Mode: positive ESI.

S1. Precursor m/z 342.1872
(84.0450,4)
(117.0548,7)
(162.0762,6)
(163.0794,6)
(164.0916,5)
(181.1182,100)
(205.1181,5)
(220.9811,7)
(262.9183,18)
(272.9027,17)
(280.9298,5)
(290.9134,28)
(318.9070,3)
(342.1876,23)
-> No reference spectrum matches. Tentative formulas, best first: C12H28N3O8+, score 0.10. Fragments with one fitting formula: 117.0548 C5H9O3+. It comes off at 32 s.

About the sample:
Source given for the study: environmental samples
Instrument: Q Exactive
Preparation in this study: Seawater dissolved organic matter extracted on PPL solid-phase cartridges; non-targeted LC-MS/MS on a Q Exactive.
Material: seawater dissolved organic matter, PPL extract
Extract: PPL solid-phase extraction
Setting: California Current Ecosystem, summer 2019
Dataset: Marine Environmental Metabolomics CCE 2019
